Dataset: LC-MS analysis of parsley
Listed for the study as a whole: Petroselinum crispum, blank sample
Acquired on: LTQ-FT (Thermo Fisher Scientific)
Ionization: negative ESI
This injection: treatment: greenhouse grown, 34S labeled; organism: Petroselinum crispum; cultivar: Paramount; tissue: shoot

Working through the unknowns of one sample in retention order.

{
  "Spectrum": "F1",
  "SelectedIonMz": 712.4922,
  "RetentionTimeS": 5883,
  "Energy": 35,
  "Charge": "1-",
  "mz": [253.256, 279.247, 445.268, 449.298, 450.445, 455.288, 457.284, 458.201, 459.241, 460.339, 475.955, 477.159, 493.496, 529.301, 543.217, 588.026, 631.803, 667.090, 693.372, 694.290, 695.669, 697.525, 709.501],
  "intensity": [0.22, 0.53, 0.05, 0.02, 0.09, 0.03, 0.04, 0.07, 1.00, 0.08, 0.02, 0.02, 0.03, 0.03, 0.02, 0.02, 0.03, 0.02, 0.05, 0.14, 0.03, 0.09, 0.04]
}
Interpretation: Tentative composition C39H71NO8P-. Confidence 0.50.
Fragment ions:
  m/z 459.241 C22H38NO7P-•

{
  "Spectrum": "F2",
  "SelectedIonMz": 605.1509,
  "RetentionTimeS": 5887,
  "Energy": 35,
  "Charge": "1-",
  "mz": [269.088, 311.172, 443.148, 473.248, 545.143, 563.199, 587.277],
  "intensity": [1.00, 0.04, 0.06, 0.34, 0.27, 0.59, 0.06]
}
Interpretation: Tentative composition C28H29O15-. This scan alone may not settle the call. Some main peaks are unassigned, so the spectrum may be mixed.

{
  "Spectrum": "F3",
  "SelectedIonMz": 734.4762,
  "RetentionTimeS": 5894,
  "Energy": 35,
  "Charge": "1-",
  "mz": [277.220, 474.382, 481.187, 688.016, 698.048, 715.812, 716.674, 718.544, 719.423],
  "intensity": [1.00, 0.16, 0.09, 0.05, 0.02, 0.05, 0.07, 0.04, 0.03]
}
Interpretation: Tentative composition C41H69NO8P-.

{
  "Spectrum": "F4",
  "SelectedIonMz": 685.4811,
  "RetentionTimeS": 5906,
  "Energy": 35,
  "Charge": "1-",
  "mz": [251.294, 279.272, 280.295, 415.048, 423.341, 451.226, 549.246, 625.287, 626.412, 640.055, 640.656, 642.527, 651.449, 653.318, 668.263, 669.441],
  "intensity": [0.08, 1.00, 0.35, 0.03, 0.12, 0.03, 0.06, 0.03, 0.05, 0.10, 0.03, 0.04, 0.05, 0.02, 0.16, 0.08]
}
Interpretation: Tentative composition C38H70O8P-. This scan alone may not settle the call.

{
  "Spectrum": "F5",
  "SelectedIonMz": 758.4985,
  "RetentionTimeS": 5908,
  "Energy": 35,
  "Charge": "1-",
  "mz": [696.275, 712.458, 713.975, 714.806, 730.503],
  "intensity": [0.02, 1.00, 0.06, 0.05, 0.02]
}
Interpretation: Tentative composition C40H73NO10P-. Confidence 0.55.
Fragment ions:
  m/z 712.458 C38H67NO9P- loss of C2H6O

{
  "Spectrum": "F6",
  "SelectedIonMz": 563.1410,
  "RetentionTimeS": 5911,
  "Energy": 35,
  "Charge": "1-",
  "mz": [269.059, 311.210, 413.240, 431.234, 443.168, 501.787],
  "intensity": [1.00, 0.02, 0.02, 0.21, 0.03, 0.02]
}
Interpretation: The ion is C26H27O14-. This scan alone may not settle the call.

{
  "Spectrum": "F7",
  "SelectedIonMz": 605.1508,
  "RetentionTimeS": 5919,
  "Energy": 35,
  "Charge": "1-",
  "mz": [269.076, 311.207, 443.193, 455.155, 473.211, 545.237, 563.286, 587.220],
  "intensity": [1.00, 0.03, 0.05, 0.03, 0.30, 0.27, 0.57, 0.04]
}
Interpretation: Tentative composition C28H29O15-. This scan alone may not settle the call. Some main peaks are unassigned, so the spectrum may be mixed.

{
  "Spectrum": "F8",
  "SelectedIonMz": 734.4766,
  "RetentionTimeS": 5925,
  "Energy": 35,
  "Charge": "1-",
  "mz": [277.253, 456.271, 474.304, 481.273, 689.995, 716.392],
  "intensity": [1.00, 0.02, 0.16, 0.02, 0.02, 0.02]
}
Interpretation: [M-H]- of C41H70NO8P; a weak lead is LNAPE 36:6|LNAPE 18:3/N-18:3, CCC=CCC=CCC=CCCCCCCCC(=O)NCCOP(=O)(O)OCC(O)COC(=O)CCCCCCCC=CCC=CCC=CCC or something close to it. This scan alone may not settle the call. Confidence 0.69.
Fragment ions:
  m/z 277.253 C19H33O-

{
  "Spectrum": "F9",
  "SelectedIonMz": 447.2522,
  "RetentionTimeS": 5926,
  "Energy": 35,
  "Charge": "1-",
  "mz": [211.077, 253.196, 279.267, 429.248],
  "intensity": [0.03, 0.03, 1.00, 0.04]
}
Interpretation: The ion is C22H40O7P-. This scan alone may not settle the call. Some main peaks are unassigned, so the spectrum may be mixed.

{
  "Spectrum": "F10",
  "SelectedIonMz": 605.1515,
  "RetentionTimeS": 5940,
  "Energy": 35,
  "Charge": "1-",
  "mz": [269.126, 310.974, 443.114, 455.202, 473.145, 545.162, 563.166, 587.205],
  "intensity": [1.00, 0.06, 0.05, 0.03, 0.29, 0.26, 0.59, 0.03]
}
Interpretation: Tentative composition C28H29O15-. This scan alone may not settle the call.

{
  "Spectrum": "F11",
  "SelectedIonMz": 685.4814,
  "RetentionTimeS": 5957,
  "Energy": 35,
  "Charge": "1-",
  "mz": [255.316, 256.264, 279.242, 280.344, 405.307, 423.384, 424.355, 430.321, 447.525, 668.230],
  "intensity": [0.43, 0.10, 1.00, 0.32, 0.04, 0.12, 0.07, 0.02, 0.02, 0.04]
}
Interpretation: The ion is C38H70O8P-. This scan alone may not settle the call. Some main peaks are unassigned, so the spectrum may be mixed.

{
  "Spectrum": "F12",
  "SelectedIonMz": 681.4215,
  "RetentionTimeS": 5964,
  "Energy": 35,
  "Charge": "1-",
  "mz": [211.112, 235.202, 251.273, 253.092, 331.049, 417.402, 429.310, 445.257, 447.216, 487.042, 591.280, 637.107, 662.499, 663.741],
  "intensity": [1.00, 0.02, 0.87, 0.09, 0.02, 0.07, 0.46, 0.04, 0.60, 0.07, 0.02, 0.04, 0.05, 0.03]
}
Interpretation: Tentative composition C37H61O11-. Another ion of the same compound would help confirm this. Confidence 0.69.
Fragment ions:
  m/z 211.112 C15H15O-
  m/z 251.273 C18H35-
  m/z 253.092 C9H17O8-

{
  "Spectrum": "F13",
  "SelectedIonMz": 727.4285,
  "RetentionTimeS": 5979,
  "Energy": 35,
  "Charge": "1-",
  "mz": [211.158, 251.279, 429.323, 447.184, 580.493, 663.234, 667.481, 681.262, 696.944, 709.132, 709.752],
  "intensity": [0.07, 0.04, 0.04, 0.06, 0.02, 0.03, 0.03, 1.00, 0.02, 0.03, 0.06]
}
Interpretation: Tentative composition C38H63O13-. This scan alone may not settle the call. Some main peaks are unassigned, so the spectrum may be mixed.

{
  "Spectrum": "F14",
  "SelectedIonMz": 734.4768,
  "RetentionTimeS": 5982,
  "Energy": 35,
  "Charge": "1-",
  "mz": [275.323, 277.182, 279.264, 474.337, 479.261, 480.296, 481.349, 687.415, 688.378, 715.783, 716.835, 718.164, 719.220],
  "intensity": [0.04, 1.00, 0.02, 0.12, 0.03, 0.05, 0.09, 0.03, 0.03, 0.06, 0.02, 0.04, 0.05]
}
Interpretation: [M-H]- of C41H70NO8P; a weak lead is LNAPE 36:6|LNAPE 18:3/N-18:3, CCC=CCC=CCC=CCCCCCCCC(=O)NCCOP(=O)(O)OCC(O)COC(=O)CCCCCCCC=CCC=CCC=CCC or something close to it. This scan alone may not settle the call. Confidence 0.69.
Fragment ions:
  m/z 277.182 C17H25O3-
  m/z 474.337 C25H49NO5P-

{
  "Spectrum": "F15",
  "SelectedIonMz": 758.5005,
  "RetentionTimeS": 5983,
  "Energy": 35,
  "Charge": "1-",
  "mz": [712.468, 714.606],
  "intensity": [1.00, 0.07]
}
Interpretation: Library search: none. Tentative formulas, best first: C47H68NO7- 0.33; C40H73NO10P- 0.11.

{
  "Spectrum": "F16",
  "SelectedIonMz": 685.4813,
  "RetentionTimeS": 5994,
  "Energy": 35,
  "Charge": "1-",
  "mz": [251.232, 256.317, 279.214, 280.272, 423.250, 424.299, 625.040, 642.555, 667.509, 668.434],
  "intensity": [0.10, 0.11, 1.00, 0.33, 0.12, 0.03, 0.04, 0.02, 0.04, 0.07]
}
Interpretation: Tentative composition C38H70O8P-. This scan alone may not settle the call.
